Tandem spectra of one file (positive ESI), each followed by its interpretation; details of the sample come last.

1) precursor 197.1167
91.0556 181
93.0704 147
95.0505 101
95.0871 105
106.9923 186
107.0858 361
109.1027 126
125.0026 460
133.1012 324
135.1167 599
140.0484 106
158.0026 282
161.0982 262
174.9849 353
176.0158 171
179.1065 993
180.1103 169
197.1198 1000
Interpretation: Mass differences fit H2O to 179.1065. Low-mass fragments fit 135.1167 C10H15+, 107.0858 C8H11+, 93.0704 C7H9+. No confident formula. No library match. Eluted at 2.5 min.

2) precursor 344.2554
86.0969 1000 = C5H12N+
87.1011 56
89.0612 63
133.0873 27
173.1295 26
185.1647 688 = C10H21N2O+
186.1708 93
199.1807 102 = C11H23N2O+
213.1596 343 = C11H21N2O2+
214.1668 55
227.1783 52
231.1733 77
245.1897 57
327.2050 21
Interpretation: Tentatively Val-Leu-Ile, CCC(C)C(NC(=O)C(CC(C)C)NC(=O)C(N)C(C)C)C(=O)O or a related isomer (C17H33N3O4, [M+H]+). Class: Polypeptides. Eluted at 2.4 min.

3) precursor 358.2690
81.0711 26
84.0816 28
86.0969 1000 = C5H12N+
87.1012 64
91.0582 60
121.1031 22
137.0613 80
163.0758 55 = C10H11O2+
191.1095 99
199.1803 496 = C11H23N2O+
200.1857 31
227.1759 168 = C12H23N2O2+
228.1823 26
231.1008 22
245.1899 82 = C17H25O+
341.1765 21
Interpretation: C18H36N3O4+; most likely C18H35N3O4 as [M+H]+. No structure assigned. Eluted at 2.5 min.
Ranked candidates for C18H35N3O4 [M+H]+: Leu-leu-leu, CC(C)CC(N)C(=O)NC(CC(C)C)C(=O)NC(CC(C)C)C(=O)O: 15%; Ile-Ile-Ile, CCC(C)C(N)C(=O)NC(C(=O)NC(C(=O)O)C(C)CC)C(C)CC: 4%; something else: 81%

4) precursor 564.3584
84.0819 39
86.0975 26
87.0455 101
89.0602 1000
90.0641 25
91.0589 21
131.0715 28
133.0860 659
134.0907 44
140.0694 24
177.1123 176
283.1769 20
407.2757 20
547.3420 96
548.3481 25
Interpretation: Low-mass fragments fit 89.0602 C4H9O2+. Possible markers: 89.0602 (polyethylene glycol unit). No confident formula. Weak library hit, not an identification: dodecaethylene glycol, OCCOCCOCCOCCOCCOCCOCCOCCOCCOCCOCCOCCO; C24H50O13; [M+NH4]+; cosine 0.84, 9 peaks. Eluted at 2.4 min.

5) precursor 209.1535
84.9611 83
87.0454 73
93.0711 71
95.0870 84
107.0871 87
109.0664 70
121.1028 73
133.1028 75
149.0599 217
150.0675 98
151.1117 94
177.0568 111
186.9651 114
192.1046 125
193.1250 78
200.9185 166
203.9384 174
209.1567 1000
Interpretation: No confident formula. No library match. Eluted at 2.5 min.

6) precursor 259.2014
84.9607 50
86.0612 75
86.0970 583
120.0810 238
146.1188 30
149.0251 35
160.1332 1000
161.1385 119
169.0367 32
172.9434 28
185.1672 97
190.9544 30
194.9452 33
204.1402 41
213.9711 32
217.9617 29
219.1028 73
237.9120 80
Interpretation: Low-mass fragments fit 86.0970 C5H12N+. Possible markers: 86.0970 (leucine or isoleucine immonium). Tentative formulas, best first: C13H27N2O3+, score 0.26. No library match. Eluted at 2.6 min.

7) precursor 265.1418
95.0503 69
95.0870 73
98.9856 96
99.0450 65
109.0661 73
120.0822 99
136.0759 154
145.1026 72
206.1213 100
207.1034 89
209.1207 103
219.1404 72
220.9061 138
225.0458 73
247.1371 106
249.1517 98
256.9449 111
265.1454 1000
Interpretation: No confident formula. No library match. Eluted at 2.6 min.

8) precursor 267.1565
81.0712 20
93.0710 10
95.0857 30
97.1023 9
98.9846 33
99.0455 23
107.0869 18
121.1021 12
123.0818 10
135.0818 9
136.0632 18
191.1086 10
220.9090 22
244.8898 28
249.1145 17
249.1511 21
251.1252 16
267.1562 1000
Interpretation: Best ion formula, uncertain: C13H24NaO4+. Eluted at 2.5 min.

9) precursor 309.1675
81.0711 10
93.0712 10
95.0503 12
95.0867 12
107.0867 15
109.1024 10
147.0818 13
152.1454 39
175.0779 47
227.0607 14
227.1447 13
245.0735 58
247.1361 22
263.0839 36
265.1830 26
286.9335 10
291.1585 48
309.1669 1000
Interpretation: No confident formula. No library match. Eluted at 2.7 min.

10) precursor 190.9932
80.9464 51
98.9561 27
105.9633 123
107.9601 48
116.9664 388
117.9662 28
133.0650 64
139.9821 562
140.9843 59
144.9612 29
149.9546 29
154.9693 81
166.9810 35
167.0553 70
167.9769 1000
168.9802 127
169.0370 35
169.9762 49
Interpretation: Likely inorganic or metal-containing ion. Eluted at 2.4 min.

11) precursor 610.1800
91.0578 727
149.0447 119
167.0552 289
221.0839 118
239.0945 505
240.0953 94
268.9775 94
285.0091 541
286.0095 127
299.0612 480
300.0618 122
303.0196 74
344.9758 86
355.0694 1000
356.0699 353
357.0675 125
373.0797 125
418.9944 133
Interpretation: Likely siloxane background ion. Eluted at 2.6 min.

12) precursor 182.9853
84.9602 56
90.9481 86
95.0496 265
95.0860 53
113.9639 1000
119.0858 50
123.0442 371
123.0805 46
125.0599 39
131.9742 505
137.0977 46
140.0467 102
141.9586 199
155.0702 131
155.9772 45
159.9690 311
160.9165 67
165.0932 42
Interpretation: Probably not a sample metabolite as such: iron adduct ion, FeC5H7N2O2+. Eluted at 2.5 min.

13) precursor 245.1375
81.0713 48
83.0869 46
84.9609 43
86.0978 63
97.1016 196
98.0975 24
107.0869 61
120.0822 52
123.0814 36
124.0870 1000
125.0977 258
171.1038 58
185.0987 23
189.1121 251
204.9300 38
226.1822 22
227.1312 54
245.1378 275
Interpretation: Best ion formula, uncertain: C12H21O5+. A better scan would help confirm this. Eluted at 2.5 min.

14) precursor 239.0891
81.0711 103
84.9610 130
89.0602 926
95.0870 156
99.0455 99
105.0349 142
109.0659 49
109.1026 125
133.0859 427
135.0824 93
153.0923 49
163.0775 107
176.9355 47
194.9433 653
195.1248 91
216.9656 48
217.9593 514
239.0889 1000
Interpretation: Best ion formula, uncertain: C10H16NaO5+. Another ion of the same compound would help confirm this. Eluted at 2.4 min.

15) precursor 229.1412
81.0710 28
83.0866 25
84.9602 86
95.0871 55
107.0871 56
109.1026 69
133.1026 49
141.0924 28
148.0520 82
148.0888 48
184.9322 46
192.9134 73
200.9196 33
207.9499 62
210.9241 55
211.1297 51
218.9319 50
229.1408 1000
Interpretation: Mass differences fit H2O to 211.1297. No confident formula. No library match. Eluted at 2.4 min.

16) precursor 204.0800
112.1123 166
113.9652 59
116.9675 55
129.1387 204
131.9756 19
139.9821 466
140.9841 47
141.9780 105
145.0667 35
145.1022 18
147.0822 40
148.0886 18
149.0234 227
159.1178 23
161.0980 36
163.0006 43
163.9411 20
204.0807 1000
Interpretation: Low-mass fragments fit 112.1123 C7H14N+. No confident formula. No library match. Eluted at 2.5 min.

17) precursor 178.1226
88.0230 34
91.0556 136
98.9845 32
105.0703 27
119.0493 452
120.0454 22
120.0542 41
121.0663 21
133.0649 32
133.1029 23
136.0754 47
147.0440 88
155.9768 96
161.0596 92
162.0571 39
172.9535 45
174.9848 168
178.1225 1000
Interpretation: Ion formula C11H16NO+; adduct and structure open. Eluted at 2.4 min.

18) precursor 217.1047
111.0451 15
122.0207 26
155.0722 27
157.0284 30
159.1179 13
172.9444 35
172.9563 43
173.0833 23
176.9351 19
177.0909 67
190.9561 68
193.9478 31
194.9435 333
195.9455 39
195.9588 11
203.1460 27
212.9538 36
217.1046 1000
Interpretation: Likely inorganic or metal-containing ion. A better scan would help confirm this. Eluted at 2.6 min.

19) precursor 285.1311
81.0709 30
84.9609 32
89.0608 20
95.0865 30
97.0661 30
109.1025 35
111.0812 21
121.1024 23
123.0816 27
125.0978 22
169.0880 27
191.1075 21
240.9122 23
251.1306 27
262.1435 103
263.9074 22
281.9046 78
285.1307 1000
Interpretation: Ion formula C12H22NaO6+; adduct and structure open. Another ion of the same compound would help confirm this. Eluted at 2.6 min.

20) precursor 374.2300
86.0969 1000 = C5H12N+
87.1012 62
91.0588 44
116.0723 40
120.0824 36
215.1415 20
233.1666 28
243.1378 133 = C16H19O2+
244.1399 20
245.1859 163 = C12H25N2O3+
Interpretation: Tentatively CC(C)CC(NC(=O)C(CC(C)C)NC(=O)CCC(N)C(=O)O)C(=O)O or a related isomer (C17H31N3O6, [M+H]+). Class: Carboxylic acids and derivatives. Eluted at 2.3 min.
Ranked candidates for C17H31N3O6 [M+H]+: CC(C)CC(NC(=O)C(CC(C)C)NC(=O)CCC(N)C(=O)O)C(=O)O: 41%; CCCCC(NC(=O)C(CC(C)C)NC(=O)CCC(N)C(=O)O)C(=O)O: 4%; something else: 55%

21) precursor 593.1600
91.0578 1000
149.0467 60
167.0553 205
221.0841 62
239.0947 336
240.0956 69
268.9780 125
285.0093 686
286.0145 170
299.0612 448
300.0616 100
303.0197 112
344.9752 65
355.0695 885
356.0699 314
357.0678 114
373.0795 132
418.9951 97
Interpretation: Likely siloxane background ion. Eluted at 2.5 min.

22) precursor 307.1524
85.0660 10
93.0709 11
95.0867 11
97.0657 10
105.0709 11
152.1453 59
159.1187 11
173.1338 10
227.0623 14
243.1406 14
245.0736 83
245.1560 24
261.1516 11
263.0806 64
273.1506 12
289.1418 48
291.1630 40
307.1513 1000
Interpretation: Best ion formula, uncertain: C15H24NaO5+. The call may need more than this one scan. Eluted at 2.7 min.

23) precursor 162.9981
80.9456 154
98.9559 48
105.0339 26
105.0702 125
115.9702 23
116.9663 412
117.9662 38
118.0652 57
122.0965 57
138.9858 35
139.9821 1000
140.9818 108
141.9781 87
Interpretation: Likely inorganic or metal-containing ion. Eluted at 2.6 min.

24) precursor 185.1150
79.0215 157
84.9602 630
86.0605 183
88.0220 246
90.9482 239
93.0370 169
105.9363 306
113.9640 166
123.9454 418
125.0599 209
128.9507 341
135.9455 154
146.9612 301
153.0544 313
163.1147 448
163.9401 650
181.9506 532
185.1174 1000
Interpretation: Best ion formula, uncertain: C10H17O3+. Much of the strong signal is not assigned to this ion. Eluted at 2.5 min.

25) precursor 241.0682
84.9608 61
89.0609 61
95.0868 132
99.0449 62 = C5H7O2+
105.0338 1000 = C7H5O+
107.0863 63
119.0870 60
121.1027 141
123.0819 136
159.0653 211 = C7H11O4+ loss of C2H3NaO2
163.1133 62
181.0471 752 = C7H10NaO4+ loss of C2H4O2
194.9432 672
195.9443 66
197.0136 95
217.9595 476
223.1360 107
241.0679 716 = C9H14NaO6+ precursor
Interpretation: [M+Na]+ of C9H14O6, probably triacetin, CC(=O)OCC(COC(C)=O)OC(C)=O. Another ion of the same compound would help confirm this. Eluted at 2.5 min.

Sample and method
Species named by the depositors: Homo sapiens
Mass spectrometer: Q Exactive
Preparation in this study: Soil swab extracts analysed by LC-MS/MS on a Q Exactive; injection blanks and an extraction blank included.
Study design: Soil collected beneath the left hip of two human corpses in a forensic decomposition study was sampled at multiple time points after placement. The design follows soil metabolite changes over days of decomposition, including before and after rupture.
Material: soil beneath corpse left hip
Setting: pine forest
Time: 0 days since placement
Treatment: corpse decomposition
Health: pre rupture
Data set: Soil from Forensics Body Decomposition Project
